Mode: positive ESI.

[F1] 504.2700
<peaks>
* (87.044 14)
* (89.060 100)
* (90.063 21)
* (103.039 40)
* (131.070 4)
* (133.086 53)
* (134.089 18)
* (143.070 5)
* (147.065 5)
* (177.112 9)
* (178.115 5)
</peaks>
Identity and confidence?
Fragments with one fitting formula: 133.086 C6H13O3+, 103.039 C4H7O3+, 89.060 C4H9O2+, 87.044 C4H7O2+. Often a marker: 133.086 (polyethylene glycol unit), 89.060 (polyethylene glycol unit); isomers are possible. Candidate ion formulas, none certain: C22H44NNaO8P+ (77% of fragment height). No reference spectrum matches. It comes off at 255 s.

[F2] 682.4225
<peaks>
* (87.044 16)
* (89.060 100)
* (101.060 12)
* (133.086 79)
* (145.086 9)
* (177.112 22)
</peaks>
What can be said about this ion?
C29H64NO16+; most likely C29H60O16 as [M+NH4]+. No structure assigned. Confidence 0.79. It comes off at 270 s.
Chance of each structure for C29H60O16 [M+NH4]+: 9% OCCOCCOCCOCCOCCOCCOCCOCC(O)COCCOCCOCCOCCOCCOCCO (in silico) | 5% COC(O)COCCOCCOCCOCCOCCOCCOCCOCCOCCOCCOCCOCCOCCO | 3% OCCOCCOCCOCCOCCOCCOCC(O)CC(O)COCCOCCOCCOCCOCCOCCO (in silico) | 83% none of these
Peak formulas, by exact mass: 177.112 C8H17O4+ | 145.086 C7H13O3+ | 133.086 C6H13O3+ | 101.060 C5H9O2+ | 89.060 C4H9O2+ | 87.044 C4H7O2+

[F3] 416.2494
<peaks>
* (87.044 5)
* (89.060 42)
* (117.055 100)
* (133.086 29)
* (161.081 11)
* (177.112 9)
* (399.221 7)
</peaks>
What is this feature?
Tentatively COC(=O)COCCOCCOCCOCCOCCOCCOCCO or a related isomer (C17H34O10, [M+NH4]+). Likely class: Carboxylic acids and derivatives. Confidence 0.52. It comes off at 262 s.
Chance of each structure for C17H34O10 [M+NH4]+: 38% COC(=O)COCCOCCOCCOCCOCCOCCOCCO | 62% none of these
Peak formulas, by exact mass: 177.112 C8H17O4+ | 161.081 C7H13O4+ | 133.086 C6H13O3+ | 117.055 C5H9O3+ | 89.060 C4H9O2+ | 87.044 C4H7O2+

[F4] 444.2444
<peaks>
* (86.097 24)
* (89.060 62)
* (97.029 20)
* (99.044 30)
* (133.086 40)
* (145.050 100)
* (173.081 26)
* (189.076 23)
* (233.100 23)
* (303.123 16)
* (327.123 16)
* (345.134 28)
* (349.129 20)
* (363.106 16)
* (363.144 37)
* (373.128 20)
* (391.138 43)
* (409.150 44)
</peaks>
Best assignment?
The ion is C18H38NO11+. It comes off at 253 s.

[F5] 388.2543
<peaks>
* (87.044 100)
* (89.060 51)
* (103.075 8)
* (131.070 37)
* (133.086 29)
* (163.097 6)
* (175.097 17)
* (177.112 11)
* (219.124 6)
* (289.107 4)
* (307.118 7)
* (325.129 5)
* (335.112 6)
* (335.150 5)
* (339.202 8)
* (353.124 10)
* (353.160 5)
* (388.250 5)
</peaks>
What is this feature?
Tentatively COC(COCCOCCOCCOCCOCCOCCO)OC or a related isomer (C16H34O9, [M+NH4]+). Likely class: Organooxygen compounds. Confidence 0.51. It comes off at 254 s.
Chance of each structure for C16H34O9 [M+NH4]+: 30% Octaethylene glycol, OCCOCCOCCOCCOCCOCCOCCOCCO | 15% COC(COCCOCCOCCOCCOCCOCCO)OC | 55% none of these
Peak formulas, by exact mass: 388.250 C16H38NO9+ (precursor) | 339.202 C15H31O8+ loss of CH7NO | 177.112 C8H17O4+ | 175.097 C8H15O4+ | 163.097 C7H15O4+ | 133.086 C6H13O3+ | 131.070 C6H11O3+ | 103.075 C5H11O2+ | 89.060 C4H9O2+ | 87.044 C4H7O2+

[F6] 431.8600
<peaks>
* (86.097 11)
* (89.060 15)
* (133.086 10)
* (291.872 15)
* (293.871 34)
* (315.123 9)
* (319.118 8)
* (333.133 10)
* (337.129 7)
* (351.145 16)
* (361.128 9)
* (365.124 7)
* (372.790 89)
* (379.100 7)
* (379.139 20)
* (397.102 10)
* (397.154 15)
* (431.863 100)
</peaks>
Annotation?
Fragments with one fitting formula: 133.086 C6H13O3+, 89.060 C4H9O2+, 86.097 C5H12N+. Often a marker: 89.060 (polyethylene glycol unit); isomers are possible. Formula: undetermined. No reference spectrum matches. It comes off at 253 s.

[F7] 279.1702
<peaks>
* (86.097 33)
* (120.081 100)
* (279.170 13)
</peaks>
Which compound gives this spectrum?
Tentatively H-Phe-Leu-OH, CC(C)CC(NC(=O)C(N)Cc1ccccc1)C(=O)O or a related isomer (C15H22N2O3, [M+H]+). Likely class: Carboxylic acids and derivatives. Confidence 0.55. It comes off at 253 s.
Peak formulas, by exact mass: 279.170 C15H23N2O3+ (precursor) | 120.081 C8H10N+ loss of C7H13NO3 | 86.097 C5H12N+ loss of C10H11NO3

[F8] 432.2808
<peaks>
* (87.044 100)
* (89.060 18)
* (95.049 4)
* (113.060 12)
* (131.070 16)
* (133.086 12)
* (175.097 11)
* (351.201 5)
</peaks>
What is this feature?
[M+NH4]+ of C18H38O10, probably Nonaethylene glycol, OCCOCCOCCOCCOCCOCCOCCOCCOCCO. Likely class: Organooxygen compounds. Confidence 0.79. It comes off at 270 s.
Chance of each structure for C18H38O10 [M+NH4]+: 79% Nonaethylene glycol, OCCOCCOCCOCCOCCOCCOCCOCCOCCO | 21% none of these
Peak formulas, by exact mass: 351.201 C16H31O8+ loss of C2H11NO2 | 175.097 C8H15O4+ | 133.086 C6H13O3+ (*CCOCCOCCO) | 131.070 C6H11O3+ | 113.060 C6H9O2+ | 95.049 C6H7O+ | 89.060 C4H9O2+ (*CCOCCO) | 87.044 C4H7O2+

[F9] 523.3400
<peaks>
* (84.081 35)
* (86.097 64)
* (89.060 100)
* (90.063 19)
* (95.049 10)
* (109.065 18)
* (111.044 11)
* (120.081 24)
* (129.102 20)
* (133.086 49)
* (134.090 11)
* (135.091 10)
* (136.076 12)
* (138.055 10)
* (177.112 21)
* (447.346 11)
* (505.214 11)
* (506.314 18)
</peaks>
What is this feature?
Losses from the precursor: NH3 to 506.314. Fragments with one fitting formula: 138.055 C7H8NO2+, 136.076 C8H10NO+, 133.086 C6H13O3+, 129.102 C6H13N2O+, 120.081 C8H10N+, 111.044 C6H7O2+, 109.065 C7H9O+, 95.049 C6H7O+, 89.060 C4H9O2+, 86.097 C5H12N+, 84.081 C5H10N+. Often a marker: 133.086 (polyethylene glycol unit), 120.081 (phenylalanine immonium), 89.060 (polyethylene glycol unit); isomers are possible. Formula: undetermined. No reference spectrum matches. It comes off at 257 s.

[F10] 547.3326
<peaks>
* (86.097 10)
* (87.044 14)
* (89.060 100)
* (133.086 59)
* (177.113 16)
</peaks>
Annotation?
[M+H]+ of C24H50O13, probably dodecaethylene glycol, OCCOCCOCCOCCOCCOCCOCCOCCOCCOCCOCCOCCO. Likely class: Organooxygen compounds. Confidence 0.83. It comes off at 267 s.
Chance of each structure for C24H50O13 [M+H]+: 83% dodecaethylene glycol, OCCOCCOCCOCCOCCOCCOCCOCCOCCOCCOCCOCCO | 17% none of these
Peak formulas, by exact mass: 177.113 C8H17O4+ (*CCOCCOCCOCCO) | 133.086 C6H13O3+ (*CCOCCOCCO) | 89.060 C4H9O2+ (*CCOCCO) | 87.044 C4H7O2+

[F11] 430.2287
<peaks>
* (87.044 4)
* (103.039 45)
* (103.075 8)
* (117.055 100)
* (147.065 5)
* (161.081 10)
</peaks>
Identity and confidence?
[M+NH4]+ of C17H32O11, probably COC(=O)COCCOCCOCCOCCOCCOCCOCC(=O)O. Likely class: Carboxylic acids and derivatives. Confidence 0.74. It comes off at 267 s.
Chance of each structure for C17H32O11 [M+NH4]+: 74% COC(=O)COCCOCCOCCOCCOCCOCCOCC(=O)O | 26% none of these
Peak formulas, by exact mass: 161.081 C7H13O4+ (*CCOCCOCC(=O)OC) | 147.065 C6H11O4+ | 117.055 C5H9O3+ (*CCOCC(=O)OC) | 103.075 C5H11O2+ | 103.039 C4H7O3+ | 87.044 C4H7O2+

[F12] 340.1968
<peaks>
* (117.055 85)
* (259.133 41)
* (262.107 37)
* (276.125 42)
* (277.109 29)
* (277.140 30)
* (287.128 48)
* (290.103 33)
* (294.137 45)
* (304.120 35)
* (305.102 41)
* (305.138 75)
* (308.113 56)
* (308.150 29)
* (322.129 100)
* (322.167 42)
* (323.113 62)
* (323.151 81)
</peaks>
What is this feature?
Best ion formula, uncertain: C14H30NO8+. A better scan would help confirm this. Much of the strong signal is not assigned to this ion. It comes off at 267 s.

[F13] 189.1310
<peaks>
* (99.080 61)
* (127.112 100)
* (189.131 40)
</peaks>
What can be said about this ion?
C10H21OS+; most likely C10H21OS as [M]+. No structure assigned. Confidence 0.81. It comes off at 250 s.
Chance of each structure for C10H21OS [M]+: 15% CCCCCC(=O)CC[S+](C)C (in silico) | 85% none of these
Peak formulas, by exact mass: 189.131 C10H21OS+ (precursor) | 127.112 C8H15O+ loss of C2H6S | 99.080 C6H11O+ loss of C4H10S

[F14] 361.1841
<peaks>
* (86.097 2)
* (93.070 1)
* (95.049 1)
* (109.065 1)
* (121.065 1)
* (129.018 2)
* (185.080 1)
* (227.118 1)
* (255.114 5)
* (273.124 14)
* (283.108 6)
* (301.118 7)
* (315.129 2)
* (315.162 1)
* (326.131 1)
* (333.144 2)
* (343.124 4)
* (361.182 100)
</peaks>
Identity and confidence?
Fragments with one fitting formula: 129.018 C5H5O4+, 121.065 C8H9O+, 109.065 C7H9O+, 95.049 C6H7O+, 93.070 C7H9+, 86.097 C5H12N+. Formula: undetermined. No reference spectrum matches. It comes off at 264 s.

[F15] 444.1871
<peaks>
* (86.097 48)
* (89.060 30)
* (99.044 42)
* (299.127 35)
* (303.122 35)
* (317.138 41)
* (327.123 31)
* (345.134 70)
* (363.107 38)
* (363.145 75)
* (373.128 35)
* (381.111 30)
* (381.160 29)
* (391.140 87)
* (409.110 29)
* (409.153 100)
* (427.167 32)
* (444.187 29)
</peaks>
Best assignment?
The ion is C20H30NO10+. Confidence 1.00. It comes off at 250 s.
Peak formulas, by exact mass: 444.187 C20H30NO10+ (precursor) | 391.140 C20H23O8+ loss of 2 H2O + NH3 | 373.128 C20H21O7+ loss of H9NO3 | 363.145 C19H23O7+ loss of CH7NO3 | 345.134 C19H21O6+ loss of CH9NO4 | 327.123 C19H19O5+ loss of CH11NO5 | 317.138 C18H21O5+ loss of C2H9NO5 | 303.122 C17H19O5+ loss of C3H11NO5 | 299.127 C18H19O4+ loss of C2H11NO6 | 99.044 C5H7O2+ | 89.060 C4H9O2+

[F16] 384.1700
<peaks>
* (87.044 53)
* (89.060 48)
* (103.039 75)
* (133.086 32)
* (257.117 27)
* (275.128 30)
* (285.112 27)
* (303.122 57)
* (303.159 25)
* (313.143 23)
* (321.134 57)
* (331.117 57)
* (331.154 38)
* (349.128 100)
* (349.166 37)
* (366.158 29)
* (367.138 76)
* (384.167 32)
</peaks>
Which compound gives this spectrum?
Fragments with one fitting formula: 133.086 C6H13O3+, 103.039 C4H7O3+, 89.060 C4H9O2+, 87.044 C4H7O2+. Often a marker: 133.086 (polyethylene glycol unit), 89.060 (polyethylene glycol unit); isomers are possible. Formula: undetermined. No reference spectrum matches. It comes off at 260 s.

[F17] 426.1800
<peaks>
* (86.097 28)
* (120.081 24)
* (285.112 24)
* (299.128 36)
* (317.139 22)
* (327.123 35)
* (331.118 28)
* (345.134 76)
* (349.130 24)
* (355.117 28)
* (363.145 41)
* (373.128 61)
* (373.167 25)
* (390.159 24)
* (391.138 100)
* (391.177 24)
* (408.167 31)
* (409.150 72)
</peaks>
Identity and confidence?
Losses from the precursor: 2 H2O to 390.159. Fragments with one fitting formula: 120.081 C8H10N+, 86.097 C5H12N+. Often a marker: 120.081 (phenylalanine immonium), 86.097 (leucine or isoleucine immonium); isomers are possible. Formula: undetermined. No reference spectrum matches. It comes off at 258 s.

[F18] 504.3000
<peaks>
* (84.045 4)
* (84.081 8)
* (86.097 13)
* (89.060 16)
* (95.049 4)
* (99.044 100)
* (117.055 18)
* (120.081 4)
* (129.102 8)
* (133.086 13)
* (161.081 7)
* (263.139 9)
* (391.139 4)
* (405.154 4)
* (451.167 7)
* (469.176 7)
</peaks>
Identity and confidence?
Best ion formula, uncertain: C21H46NO12+. A better scan would help confirm this. Confidence 0.68. It comes off at 264 s.
Chance of each structure for C21H42O12 [M+NH4]+: 17% O=C(O)CCOCCOCCOCCOCCOCCOCCOCCOCCOCCO | 4% O=C(CCOCCOCCOCCOCCOCCOCCOCCOCCO)OCCO (in silico) | 79% none of these
Peak formulas, by exact mass: 161.081 C7H13O4+ | 133.086 C6H13O3+ | 117.055 C5H9O3+ | 99.044 C5H7O2+ | 95.049 C6H7O+ | 89.060 C4H9O2+

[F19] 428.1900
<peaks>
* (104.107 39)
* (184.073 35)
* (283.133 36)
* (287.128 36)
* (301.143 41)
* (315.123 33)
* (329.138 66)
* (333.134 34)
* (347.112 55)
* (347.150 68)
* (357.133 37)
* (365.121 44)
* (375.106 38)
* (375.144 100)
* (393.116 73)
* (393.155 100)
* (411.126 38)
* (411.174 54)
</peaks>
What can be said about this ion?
Fragments with one fitting formula: 104.107 C5H14NO+. Often a marker: 104.107 (choline); isomers are possible. Formula: undetermined. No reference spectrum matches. It comes off at 265 s.

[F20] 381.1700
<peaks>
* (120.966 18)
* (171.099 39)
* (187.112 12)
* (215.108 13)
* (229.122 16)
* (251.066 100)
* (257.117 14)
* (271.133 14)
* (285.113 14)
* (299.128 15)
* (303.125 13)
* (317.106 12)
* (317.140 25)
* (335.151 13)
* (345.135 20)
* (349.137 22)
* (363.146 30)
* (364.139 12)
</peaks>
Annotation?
Probably not a sample metabolite as such: calcium adduct ion, CaC17H29N2O5+. Confidence 0.52. It comes off at 270 s.

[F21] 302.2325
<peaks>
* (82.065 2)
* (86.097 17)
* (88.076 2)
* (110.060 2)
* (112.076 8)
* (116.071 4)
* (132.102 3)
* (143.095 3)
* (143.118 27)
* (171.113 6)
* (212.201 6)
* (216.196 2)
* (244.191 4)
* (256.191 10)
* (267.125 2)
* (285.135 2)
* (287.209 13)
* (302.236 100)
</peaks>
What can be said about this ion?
Losses from the precursor: C2H6O to 256.191. Fragments with one fitting formula: 132.102 C6H14NO2+, 116.071 C5H10NO2+, 112.076 C6H10NO+, 88.076 C4H10NO+, 86.097 C5H12N+, 82.065 C5H8N+. Often a marker: 86.097 (leucine or isoleucine immonium); isomers are possible. Formula: undetermined. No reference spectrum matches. It comes off at 257 s.

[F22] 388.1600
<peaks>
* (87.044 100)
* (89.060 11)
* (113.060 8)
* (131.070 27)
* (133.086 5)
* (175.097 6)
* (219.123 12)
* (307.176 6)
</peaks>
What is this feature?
Best ion formula, uncertain: C17H26NO9+. Confidence 0.64. It comes off at 255 s.
Peak formulas, by exact mass: 219.123 C10H19O5+ loss of C7H7NO4 | 175.097 C8H15O4+ | 133.086 C6H13O3+ | 131.070 C6H11O3+ | 113.060 C6H9O2+ | 89.060 C4H9O2+ | 87.044 C4H7O2+

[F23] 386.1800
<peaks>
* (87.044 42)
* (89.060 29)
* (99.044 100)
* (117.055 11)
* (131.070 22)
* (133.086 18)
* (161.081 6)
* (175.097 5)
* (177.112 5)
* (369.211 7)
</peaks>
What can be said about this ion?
C18H28NO8+; most likely C18H24O8 as [M+NH4]+. No structure assigned. A better scan would help confirm this. Confidence 0.77. It comes off at 266 s.
Peak formulas, by exact mass: 177.112 C8H17O4+ | 175.097 C8H15O4+ | 161.081 C7H13O4+ | 133.086 C6H13O3+ | 131.070 C6H11O3+ | 117.055 C5H9O3+ | 99.044 C5H7O2+ | 89.060 C4H9O2+ | 87.044 C4H7O2+

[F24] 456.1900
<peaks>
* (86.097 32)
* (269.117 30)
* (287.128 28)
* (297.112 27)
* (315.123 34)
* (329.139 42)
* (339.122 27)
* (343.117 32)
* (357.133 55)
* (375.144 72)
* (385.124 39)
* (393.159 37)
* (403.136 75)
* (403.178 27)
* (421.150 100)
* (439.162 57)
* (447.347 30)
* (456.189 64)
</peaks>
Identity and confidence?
Fragments with one fitting formula: 86.097 C5H12N+. Often a marker: 86.097 (leucine or isoleucine immonium); isomers are possible. Formula: undetermined. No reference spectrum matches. It comes off at 263 s.

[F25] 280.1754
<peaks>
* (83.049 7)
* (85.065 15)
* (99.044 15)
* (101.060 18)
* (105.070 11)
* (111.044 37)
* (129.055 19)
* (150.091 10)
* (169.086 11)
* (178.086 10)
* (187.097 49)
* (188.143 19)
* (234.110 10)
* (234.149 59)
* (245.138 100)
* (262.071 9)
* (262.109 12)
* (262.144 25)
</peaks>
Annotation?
Probably not a sample metabolite as such: magnesium adduct ion, MgC14H26NO3+. Confidence 0.67. It comes off at 272 s.

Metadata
Source given for the study: environmental samples
Mass spectrometer: Q Exactive
Extract: solid-phase extraction (PPL)
Setting: coral reef, Moorea
Material: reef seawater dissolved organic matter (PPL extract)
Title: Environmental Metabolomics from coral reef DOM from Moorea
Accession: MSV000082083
